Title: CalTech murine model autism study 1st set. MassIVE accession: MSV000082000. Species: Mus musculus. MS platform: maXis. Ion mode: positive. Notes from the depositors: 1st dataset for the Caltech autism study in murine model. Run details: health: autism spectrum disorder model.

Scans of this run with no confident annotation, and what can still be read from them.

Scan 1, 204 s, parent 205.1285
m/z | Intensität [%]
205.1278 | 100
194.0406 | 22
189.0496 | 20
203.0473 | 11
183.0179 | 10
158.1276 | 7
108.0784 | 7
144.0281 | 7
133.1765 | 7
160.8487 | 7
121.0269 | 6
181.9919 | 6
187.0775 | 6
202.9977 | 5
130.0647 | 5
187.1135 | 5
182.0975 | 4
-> Small ions: 158.1276 C7H16N3O+. No confident formula. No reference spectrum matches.

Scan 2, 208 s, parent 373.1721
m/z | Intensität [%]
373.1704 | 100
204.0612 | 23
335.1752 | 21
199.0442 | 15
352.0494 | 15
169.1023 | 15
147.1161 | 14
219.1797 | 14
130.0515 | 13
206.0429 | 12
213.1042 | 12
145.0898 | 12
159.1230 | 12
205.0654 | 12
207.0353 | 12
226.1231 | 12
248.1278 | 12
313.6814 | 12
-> Ion formula probably C18H26N2NaO5+. Another ion of the same compound would help confirm this.

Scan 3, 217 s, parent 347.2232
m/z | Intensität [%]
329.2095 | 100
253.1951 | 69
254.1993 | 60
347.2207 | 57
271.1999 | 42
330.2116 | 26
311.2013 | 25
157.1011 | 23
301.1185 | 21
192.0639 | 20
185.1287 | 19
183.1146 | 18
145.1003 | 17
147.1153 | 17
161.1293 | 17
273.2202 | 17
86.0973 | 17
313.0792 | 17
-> Mass differences fit 2 H2O to 311.2013. Small ions: 157.1011 C12H13+, 145.1003 C11H13+. No confident formula. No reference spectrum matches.

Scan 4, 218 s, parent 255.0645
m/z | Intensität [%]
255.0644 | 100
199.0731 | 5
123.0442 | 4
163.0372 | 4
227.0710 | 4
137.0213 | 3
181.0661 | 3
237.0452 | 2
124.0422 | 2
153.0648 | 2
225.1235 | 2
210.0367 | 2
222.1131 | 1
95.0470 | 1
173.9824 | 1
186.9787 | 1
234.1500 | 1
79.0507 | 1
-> Ion formula probably C15H11O4+.

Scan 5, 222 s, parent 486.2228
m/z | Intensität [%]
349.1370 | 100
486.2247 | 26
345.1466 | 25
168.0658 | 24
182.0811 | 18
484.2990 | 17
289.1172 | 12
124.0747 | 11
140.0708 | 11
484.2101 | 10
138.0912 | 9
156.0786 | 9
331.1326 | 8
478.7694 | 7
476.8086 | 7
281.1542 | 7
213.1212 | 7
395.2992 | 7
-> Small ions: 168.0658 C8H10NO3+, 140.0708 C7H10NO2+, 138.0912 C8H12NO+. No confident formula. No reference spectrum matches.

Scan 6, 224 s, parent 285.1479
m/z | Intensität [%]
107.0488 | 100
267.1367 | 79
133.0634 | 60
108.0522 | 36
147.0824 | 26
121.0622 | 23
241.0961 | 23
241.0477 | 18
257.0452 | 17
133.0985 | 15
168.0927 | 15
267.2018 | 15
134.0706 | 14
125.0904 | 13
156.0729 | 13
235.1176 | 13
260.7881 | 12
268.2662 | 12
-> The ion is C18H21O3+.

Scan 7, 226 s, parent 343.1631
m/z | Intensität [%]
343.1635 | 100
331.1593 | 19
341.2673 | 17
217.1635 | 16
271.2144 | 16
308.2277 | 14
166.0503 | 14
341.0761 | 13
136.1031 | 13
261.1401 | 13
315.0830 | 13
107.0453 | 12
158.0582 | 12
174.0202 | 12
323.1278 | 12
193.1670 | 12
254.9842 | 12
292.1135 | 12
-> The ion is C17H24N2NaO4+. Another ion of the same compound would help confirm this.

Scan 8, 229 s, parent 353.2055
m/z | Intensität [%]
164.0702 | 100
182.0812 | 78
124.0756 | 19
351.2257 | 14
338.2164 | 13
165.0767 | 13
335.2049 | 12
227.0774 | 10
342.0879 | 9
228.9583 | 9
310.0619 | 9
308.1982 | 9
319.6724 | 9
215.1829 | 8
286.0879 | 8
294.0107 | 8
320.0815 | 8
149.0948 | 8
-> Ion formula probably C18H29N2O5+. A better scan would help confirm this. Confidence 0.69.
Peak assignments: 124.0756 = C7H10NO+; 149.0948 = C10H13O+; 164.0702 = C9H10NO2+; 182.0812 = C9H12NO3+

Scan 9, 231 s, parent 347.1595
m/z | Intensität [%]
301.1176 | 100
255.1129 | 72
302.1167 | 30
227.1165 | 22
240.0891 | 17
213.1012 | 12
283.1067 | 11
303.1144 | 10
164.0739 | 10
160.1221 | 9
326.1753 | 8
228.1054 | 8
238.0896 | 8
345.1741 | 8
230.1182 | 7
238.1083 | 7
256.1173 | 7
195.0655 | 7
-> Ion formula probably C18H23N2O5+. Confidence 0.70.
Peak assignments: 195.0655 = C10H11O4+; 213.1012 = C13H13N2O+; 227.1165 = C14H15N2O+; 240.0891 = C14H12N2O2+•; 255.1129 = C15H15N2O2+ (loss of C3H8O3); 283.1067 = C16H15N2O3+ (loss of C2H8O2); 301.1176 = C16H17N2O4+ (loss of C2H6O)

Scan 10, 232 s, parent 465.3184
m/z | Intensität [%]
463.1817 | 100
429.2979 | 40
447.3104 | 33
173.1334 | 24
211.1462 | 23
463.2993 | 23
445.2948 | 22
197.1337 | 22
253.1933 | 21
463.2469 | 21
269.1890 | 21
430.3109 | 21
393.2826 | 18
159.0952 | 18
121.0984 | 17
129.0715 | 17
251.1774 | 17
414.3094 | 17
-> Mass differences fit 2 H2O to 429.2979. No confident formula. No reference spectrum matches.

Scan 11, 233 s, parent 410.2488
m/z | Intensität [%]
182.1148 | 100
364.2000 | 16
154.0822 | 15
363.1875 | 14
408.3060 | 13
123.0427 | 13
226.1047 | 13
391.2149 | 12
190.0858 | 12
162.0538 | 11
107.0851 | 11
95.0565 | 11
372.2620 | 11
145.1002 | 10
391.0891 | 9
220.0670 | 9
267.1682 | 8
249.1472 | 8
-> Small ions: 145.1002 C11H13+, 107.0851 C8H11+. No confident formula. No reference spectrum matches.

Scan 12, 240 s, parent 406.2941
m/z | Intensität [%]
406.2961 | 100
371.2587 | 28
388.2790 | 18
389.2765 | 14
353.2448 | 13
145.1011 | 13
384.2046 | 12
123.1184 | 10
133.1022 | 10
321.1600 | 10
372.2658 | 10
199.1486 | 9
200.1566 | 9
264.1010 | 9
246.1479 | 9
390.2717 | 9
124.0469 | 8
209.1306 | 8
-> The ion is C24H40NO4+.

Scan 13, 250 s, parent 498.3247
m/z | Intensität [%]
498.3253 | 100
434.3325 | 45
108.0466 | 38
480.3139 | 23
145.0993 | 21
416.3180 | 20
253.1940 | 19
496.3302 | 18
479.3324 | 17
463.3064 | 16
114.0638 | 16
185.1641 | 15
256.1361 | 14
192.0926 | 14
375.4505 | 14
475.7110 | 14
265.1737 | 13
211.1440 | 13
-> Mass differences fit H2O to 480.3139. No confident formula. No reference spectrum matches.

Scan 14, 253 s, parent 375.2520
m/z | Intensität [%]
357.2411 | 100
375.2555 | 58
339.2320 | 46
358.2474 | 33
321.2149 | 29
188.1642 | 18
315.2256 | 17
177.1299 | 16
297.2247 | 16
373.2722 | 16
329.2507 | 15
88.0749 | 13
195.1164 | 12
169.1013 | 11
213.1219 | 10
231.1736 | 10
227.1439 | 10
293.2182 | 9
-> Mass differences fit H2O to 357.2411. Small ions: 169.1013 C13H13+, 88.0749 C4H10NO+. No confident formula. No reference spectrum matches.

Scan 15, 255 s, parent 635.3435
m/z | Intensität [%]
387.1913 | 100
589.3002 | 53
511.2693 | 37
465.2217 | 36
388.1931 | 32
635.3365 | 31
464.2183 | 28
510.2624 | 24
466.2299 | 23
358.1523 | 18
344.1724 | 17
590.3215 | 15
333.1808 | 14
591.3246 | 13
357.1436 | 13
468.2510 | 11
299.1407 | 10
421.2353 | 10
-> Mass differences fit CH3NO to 590.3215, C2H6O to 589.3002. No confident formula. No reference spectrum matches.
